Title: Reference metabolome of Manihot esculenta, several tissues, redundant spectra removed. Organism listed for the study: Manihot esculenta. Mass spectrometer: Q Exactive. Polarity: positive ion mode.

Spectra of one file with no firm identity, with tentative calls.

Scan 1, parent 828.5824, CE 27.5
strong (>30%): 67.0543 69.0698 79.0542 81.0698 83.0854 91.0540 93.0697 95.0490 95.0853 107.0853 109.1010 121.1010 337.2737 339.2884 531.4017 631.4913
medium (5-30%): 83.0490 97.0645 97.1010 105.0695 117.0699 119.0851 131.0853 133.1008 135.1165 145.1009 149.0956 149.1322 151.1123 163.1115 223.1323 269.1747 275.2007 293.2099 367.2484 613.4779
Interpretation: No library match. No confident formula. Low-mass fragments fit 163.1115 C11H15O+, 149.1322 C11H17+, 149.0956 C10H13O+, 145.1009 C11H13+, 135.1165 C10H15+, 133.1008 C10H13+, 131.0853 C10H11+, 121.1010 C9H13+, 119.0851 C9H11+, 117.0699 C9H9+, 109.1010 C8H13+, 107.0853 C8H11+, 105.0695 C8H9+, 97.1010 C7H13+, 97.0645 C6H9O+, 95.0853 C7H11+, 95.0490 C6H7O+, 93.0697 C7H9+, 91.0540 C7H7+, 83.0854 C6H11+, 83.0490 C5H7O+, 81.0698 C6H9+, 79.0542 C6H7+, 69.0698 C5H9+, 67.0543 C5H7+. Commonly read as 91.0540 (benzyl or tropylium), though other structures fit.

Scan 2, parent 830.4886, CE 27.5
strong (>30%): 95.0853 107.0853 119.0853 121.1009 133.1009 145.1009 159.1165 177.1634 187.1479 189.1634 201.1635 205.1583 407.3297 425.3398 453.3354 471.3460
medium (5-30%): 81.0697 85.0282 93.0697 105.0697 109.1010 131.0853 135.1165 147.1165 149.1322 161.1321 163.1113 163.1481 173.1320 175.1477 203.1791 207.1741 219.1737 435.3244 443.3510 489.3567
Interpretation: [M+NH4]+ of C42H68O15; a weak lead is CC1(C)CCC2(C(=O)OC3OC(CO)C(O)C(O)C3OC3OC(CO)C(O)C(O)C3O)CCC3(C)C(=CCC4C5(C)CC(O)C(O)C(C)(C)C5CCC43C)C2C1O or something close to it. (p = 0.51).
Chance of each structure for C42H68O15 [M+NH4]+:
CC1(C)CCC2(C(=O)OC3OC(CO)C(O)C(O)C3OC3OC(CO)C(O)C(O)C3O)CCC3(C)C(=CCC4C5(C)CC(O)C(O)C(C)(C)C5CCC43C)C2C1O: 8%
3-Glu-28-Glu-Bayogenin (NMR), CC1(C)CCC2(C(=O)OC3OC(CO)C(O)C(O)C3O)CCC3(C)C(=CCC4C5(C)CC(O)C(OC6OC(CO)C(O)C(O)C6O)C(C)(CO)C5CCC43C)C2C1: 3%
none of these: 89%
Peaks:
81.0697 C6H9+
85.0282 C4H5O2+
93.0697 C7H9+
95.0853 C7H11+
105.0697 C8H9+
107.0853 C8H11+
109.1010 C8H13+
119.0853 C9H11+
121.1009 C9H13+
131.0853 C10H11+
133.1009 C10H13+
135.1165 C10H15+
145.1009 C11H13+
147.1165 C11H15+
149.1322 C11H17+
159.1165 C12H15+
161.1321 C12H17+
163.1113 C11H15O+
163.1481 C12H19+
173.1320 C13H17+
175.1477 C13H19+
177.1634 C13H21+
187.1479 C14H19+
189.1634 C14H21+
201.1635 C15H21+
203.1791 C15H23+
205.1583 C14H21O+
207.1741 C14H23O+
219.1737 C15H23O+
407.3297 C29H43O+
425.3398 C29H45O2+
435.3244 C30H43O2+
443.3510 C29H47O3+
453.3354 C30H45O3+
471.3460 C30H47O4+
489.3567 C30H49O5+

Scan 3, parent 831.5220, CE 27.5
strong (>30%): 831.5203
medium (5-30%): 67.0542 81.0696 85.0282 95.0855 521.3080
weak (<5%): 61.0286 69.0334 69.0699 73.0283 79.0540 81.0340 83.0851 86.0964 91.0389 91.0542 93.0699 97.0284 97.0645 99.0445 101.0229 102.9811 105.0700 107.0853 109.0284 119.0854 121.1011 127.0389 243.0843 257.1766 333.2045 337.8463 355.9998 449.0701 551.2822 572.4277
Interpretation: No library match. No confident formula. Low-mass fragments fit 127.0389 C6H7O3+, 121.1011 C9H13+, 119.0854 C9H11+, 109.0284 C6H5O2+, 107.0853 C8H11+, 105.0700 C8H9+, 101.0229 C4H5O3+, 97.0645 C6H9O+, 97.0284 C5H5O2+, 95.0855 C7H11+, 93.0699 C7H9+, 91.0542 C7H7+, 91.0389 C3H7O3+, 86.0964 C5H12N+, 85.0282 C4H5O2+, 83.0851 C6H11+, 81.0696 C6H9+, 79.0540 C6H7+, 73.0283 C3H5O2+, 69.0699 C5H9+, 69.0334 C4H5O+, 67.0542 C5H7+, 61.0286 C2H5O2+. Commonly read as 91.0542 (benzyl or tropylium), though other structures fit.

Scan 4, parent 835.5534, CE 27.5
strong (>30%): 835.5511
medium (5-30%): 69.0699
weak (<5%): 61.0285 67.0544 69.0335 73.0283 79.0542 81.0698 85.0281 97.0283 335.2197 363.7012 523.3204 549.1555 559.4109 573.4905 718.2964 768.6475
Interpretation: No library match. No confident formula. Low-mass fragments fit 97.0283 C5H5O2+, 85.0281 C4H5O2+, 81.0698 C6H9+, 79.0542 C6H7+, 73.0283 C3H5O2+, 69.0699 C5H9+, 69.0335 C4H5O+, 67.0544 C5H7+, 61.0285 C2H5O2+.

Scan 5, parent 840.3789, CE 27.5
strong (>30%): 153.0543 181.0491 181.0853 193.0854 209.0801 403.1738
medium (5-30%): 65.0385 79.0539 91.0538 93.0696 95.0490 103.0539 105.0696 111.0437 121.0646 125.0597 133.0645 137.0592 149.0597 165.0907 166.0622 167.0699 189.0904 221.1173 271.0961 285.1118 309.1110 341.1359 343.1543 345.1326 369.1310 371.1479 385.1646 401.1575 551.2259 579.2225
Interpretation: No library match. No confident formula. Low-mass fragments fit 153.0543 C8H9O3+, 125.0597 C7H9O2+, 121.0646 C8H9O+, 111.0437 C6H7O2+, 105.0696 C8H9+, 103.0539 C8H7+, 95.0490 C6H7O+, 93.0696 C7H9+, 91.0538 C7H7+, 79.0539 C6H7+, 65.0385 C5H5+.

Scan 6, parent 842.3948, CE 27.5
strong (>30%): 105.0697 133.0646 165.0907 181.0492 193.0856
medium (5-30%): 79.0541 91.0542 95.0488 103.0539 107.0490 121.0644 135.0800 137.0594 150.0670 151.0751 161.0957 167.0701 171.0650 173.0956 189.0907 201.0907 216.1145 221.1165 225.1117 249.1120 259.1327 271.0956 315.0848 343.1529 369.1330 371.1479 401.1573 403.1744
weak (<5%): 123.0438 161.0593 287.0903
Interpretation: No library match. No confident formula. Low-mass fragments fit 171.0650 C8H11O4+, 135.0800 C9H11O+, 121.0644 C8H9O+, 107.0490 C7H7O+, 105.0697 C8H9+, 103.0539 C8H7+, 95.0488 C6H7O+, 91.0542 C7H7+, 79.0541 C6H7+.

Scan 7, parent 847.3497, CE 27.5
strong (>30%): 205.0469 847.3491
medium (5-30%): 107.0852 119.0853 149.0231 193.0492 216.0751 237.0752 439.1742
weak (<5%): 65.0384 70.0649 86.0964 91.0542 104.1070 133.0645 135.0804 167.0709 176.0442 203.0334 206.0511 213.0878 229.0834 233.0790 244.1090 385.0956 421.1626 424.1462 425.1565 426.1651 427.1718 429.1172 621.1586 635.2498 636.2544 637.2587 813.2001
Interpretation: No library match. No confident formula. Low-mass fragments fit 135.0804 C9H11O+, 119.0853 C9H11+, 107.0852 C8H11+, 104.1070 C5H14NO+, 91.0542 C7H7+, 86.0964 C5H12N+.

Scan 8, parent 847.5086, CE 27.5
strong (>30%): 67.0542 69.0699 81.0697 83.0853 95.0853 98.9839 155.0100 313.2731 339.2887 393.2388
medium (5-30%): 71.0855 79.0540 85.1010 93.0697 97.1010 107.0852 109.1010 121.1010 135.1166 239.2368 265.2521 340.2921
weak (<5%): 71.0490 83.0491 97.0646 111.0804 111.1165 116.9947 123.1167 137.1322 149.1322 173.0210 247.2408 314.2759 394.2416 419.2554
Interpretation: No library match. No confident formula. Low-mass fragments fit 135.1166 C10H15+, 121.1010 C9H13+, 109.1010 C8H13+, 107.0852 C8H11+, 97.1010 C7H13+, 95.0853 C7H11+, 93.0697 C7H9+, 85.1010 C6H13+, 83.0853 C6H11+, 81.0697 C6H9+, 79.0540 C6H7+, 71.0855 C5H11+, 69.0699 C5H9+, 67.0542 C5H7+.

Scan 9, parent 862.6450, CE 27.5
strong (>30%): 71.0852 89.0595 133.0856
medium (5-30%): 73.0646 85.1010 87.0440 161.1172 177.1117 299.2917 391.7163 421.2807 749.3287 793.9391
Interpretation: [M+NH4]+ of C43H88O15; a weak lead is CCCCCCCCCCCCCCCOCCOCCOCCOCCOCCOCCOCCOCCOCCOCCOCCOCCOCCOCCO or something close to it. Likely class: Organooxygen compounds. (p = 0.53).
Chance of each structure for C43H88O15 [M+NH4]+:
CCCCCCCCCCCCCCCOCCOCCOCCOCCOCCOCCOCCOCCOCCOCCOCCOCCOCCOCCO: 53%
none of these: 47%
Peaks:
71.0852 C5H11+
73.0646 C4H9O+
85.1010 C6H13+
87.0440 C4H7O2+
89.0595 C4H9O2+
133.0856 C6H13O3+
161.1172 C8H17O3+
177.1117 C8H17O4+

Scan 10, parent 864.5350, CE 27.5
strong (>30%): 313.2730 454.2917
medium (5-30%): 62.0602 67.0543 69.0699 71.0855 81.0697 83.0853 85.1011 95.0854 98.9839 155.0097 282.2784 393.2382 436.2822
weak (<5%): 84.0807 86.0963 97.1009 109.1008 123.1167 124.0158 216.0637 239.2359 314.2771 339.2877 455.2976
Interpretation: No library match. No confident formula. Low-mass fragments fit 95.0854 C7H11+, 85.1011 C6H13+, 83.0853 C6H11+, 81.0697 C6H9+, 71.0855 C5H11+, 69.0699 C5H9+, 67.0543 C5H7+, 62.0602 C2H8NO+.

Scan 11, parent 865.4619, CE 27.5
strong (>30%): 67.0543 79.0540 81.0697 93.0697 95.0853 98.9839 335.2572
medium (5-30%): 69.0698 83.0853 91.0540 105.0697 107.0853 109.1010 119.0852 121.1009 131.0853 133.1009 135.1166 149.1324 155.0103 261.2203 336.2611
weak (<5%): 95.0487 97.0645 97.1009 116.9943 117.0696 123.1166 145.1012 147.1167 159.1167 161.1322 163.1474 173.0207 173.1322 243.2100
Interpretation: Best ion formula, uncertain: C42H75O14P2+. (p = 0.85).
Peaks:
67.0543 C5H7+
69.0698 C5H9+
79.0540 C6H7+
81.0697 C6H9+
83.0853 C6H11+
91.0540 C7H7+
93.0697 C7H9+
95.0487 C6H7O+
95.0853 C7H11+
98.9839 H4O4P+
105.0697 C8H9+
107.0853 C8H11+
109.1010 C8H13+
117.0696 C9H9+
119.0852 C9H11+
121.1009 C9H13+
123.1166 C9H15+
131.0853 C10H11+
133.1009 C10H13+
135.1166 C10H15+
145.1012 C11H13+
149.1324 C11H17+
155.0103 C3H8O5P+
243.2100 C18H27+
261.2203 C18H29O+
335.2572 C21H35O3+

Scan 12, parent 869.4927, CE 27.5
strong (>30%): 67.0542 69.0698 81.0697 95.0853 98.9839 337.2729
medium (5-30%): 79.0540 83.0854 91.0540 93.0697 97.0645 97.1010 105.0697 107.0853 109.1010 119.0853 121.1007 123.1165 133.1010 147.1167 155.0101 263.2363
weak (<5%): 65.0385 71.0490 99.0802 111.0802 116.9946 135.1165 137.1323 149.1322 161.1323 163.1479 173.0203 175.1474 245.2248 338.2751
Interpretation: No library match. No confident formula. Low-mass fragments fit 147.1167 C11H15+, 133.1010 C10H13+, 123.1165 C9H15+, 121.1007 C9H13+, 119.0853 C9H11+, 109.1010 C8H13+, 107.0853 C8H11+, 105.0697 C8H9+, 97.1010 C7H13+, 97.0645 C6H9O+, 95.0853 C7H11+, 93.0697 C7H9+, 91.0540 C7H7+, 83.0854 C6H11+, 81.0697 C6H9+, 79.0540 C6H7+, 69.0698 C5H9+, 67.0542 C5H7+.

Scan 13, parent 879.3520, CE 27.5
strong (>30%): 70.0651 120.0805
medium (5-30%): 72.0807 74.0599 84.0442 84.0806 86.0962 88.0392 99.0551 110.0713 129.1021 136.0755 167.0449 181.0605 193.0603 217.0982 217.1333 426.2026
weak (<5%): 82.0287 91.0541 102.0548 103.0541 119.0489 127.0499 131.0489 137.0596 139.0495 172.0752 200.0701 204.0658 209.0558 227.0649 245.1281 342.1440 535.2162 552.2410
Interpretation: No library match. No confident formula. Low-mass fragments fit 136.0755 C8H10NO+, 129.1021 C6H13N2O+, 120.0805 C8H10N+, 110.0713 C5H8N3+, 99.0551 C4H7N2O+, 88.0392 C3H6NO2+, 86.0962 C5H12N+, 84.0806 C5H10N+, 84.0442 C4H6NO+, 74.0599 C3H8NO+, 72.0807 C4H10N+, 70.0651 C4H8N+. Commonly read as 120.0805 (phenylalanine immonium), 84.0806 (lysine or pipecolate immonium), 84.0442 (glutamate or glutamine fragment), though other structures fit.

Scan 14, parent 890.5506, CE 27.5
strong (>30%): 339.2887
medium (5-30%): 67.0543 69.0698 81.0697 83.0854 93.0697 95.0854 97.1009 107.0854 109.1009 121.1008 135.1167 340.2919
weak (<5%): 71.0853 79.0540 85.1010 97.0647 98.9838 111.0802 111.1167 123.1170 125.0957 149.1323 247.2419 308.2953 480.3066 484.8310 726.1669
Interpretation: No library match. No confident formula. Low-mass fragments fit 135.1167 C10H15+, 121.1008 C9H13+, 109.1009 C8H13+, 107.0854 C8H11+, 97.1009 C7H13+, 95.0854 C7H11+, 93.0697 C7H9+, 83.0854 C6H11+, 81.0697 C6H9+, 69.0698 C5H9+, 67.0543 C5H7+.

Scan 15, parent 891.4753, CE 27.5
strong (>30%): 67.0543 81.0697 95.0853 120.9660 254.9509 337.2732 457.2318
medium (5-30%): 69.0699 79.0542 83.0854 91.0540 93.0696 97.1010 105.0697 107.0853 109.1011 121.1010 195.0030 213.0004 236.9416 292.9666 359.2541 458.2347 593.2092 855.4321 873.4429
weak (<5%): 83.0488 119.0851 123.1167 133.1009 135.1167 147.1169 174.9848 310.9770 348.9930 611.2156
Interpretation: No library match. No confident formula. Low-mass fragments fit 121.1010 C9H13+, 109.1011 C8H13+, 107.0853 C8H11+, 105.0697 C8H9+, 97.1010 C7H13+, 95.0853 C7H11+, 93.0696 C7H9+, 91.0540 C7H7+, 83.0854 C6H11+, 81.0697 C6H9+, 79.0542 C6H7+, 69.0699 C5H9+, 67.0543 C5H7+.

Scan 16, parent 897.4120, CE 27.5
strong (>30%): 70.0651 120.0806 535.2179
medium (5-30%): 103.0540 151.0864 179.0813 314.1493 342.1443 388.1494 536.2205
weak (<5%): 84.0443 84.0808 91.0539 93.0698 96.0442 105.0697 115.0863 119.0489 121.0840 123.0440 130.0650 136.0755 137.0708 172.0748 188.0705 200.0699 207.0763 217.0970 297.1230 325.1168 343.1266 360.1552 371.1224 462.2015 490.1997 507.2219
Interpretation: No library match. No confident formula. Low-mass fragments fit 151.0864 C8H11N2O+, 120.0806 C8H10N+, 103.0540 C8H7+, 70.0651 C4H8N+. Commonly read as 120.0806 (phenylalanine immonium), 70.0651 (proline immonium), though other structures fit.
